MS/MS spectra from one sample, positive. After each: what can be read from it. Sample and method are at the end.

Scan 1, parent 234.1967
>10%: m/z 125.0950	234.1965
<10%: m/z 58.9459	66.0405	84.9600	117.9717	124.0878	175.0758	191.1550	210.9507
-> Tentative composition C14H24N3+. A better scan would help confirm this. tR 2.3 min.

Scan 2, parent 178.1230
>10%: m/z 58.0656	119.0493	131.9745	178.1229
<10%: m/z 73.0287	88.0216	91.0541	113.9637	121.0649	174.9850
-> The ion is C11H16NO+. A better scan would help confirm this. tR 2.3 min.
Possible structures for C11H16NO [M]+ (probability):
- 30% trimethyl(phenacyl)azanium, C[N+](C)(C)CC(=O)c1ccccc1
- 70% other
Annotated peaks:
- 178.1229 = C11H16NO+ (precursor)
- 121.0649 = C8H9O+
- 119.0493 = C8H7O+
- 91.0541 = C7H7+
- 58.0656 = C3H8N+

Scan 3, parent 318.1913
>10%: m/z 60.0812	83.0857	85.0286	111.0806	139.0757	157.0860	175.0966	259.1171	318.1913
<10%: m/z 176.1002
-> Tentatively the lipid CAR 8:1;O2 (C15H27NO6, [M+H]+). tR 2.3 min.
Annotated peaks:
- 318.1913 = C15H28NO6+ (precursor)
- 175.0966 = C8H15O4+
- 157.0860 = C8H13O3+
- 139.0757 = C8H11O2+
- 111.0806 = C7H11O+
- 85.0286 = C4H5O2+
- 83.0857 = C6H11+
- 60.0812 = C3H10N+

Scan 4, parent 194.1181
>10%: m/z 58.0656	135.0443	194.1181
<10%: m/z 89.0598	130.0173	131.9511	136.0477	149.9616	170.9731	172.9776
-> Tentative composition C11H16NO2+. tR 2.4 min.
Possible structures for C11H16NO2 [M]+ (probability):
- 40% (3-carboxyphenyl)methyl-trimethylazanium, C[N+](C)(C)Cc1cccc(C(=O)O)c1
- 5% (4-carboxyphenyl)methyl-trimethylazanium, C[N+](C)(C)Cc1ccc(C(=O)O)cc1
- 55% other
Annotated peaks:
- 194.1181 = C11H16NO2+ (precursor)
- 135.0443 = C8H7O2+
- 58.0656 = C3H8N+

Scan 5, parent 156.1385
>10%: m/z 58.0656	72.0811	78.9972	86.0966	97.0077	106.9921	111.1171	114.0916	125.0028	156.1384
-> Tentative composition C9H18NO+. Much of the strong signal is not assigned to this ion. tR 2.4 min.

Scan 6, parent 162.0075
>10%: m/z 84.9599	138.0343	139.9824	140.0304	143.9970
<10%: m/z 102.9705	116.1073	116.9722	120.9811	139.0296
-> Reads as inorganic or metal-containing ion. tR 2.3 min.

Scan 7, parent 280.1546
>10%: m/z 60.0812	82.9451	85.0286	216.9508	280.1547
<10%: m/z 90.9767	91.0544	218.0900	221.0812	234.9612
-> The ion is C15H22NO4+. A better scan would help confirm this. tR 2.3 min.
Annotated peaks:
- 280.1547 = C15H22NO4+ (precursor)
- 221.0812 = C12H13O4+
- 91.0544 = C7H7+
- 85.0286 = C4H5O2+
- 60.0812 = C3H10N+

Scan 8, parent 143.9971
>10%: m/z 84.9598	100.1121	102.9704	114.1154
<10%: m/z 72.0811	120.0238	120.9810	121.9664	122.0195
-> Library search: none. No confident formula. tR 2.4 min.

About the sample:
Sample origin: Homo sapiens
Mass spectrometer: Q Exactive
Sample: material: serum
Data set: U19 T1000 Serum Untargeted Metabolomics
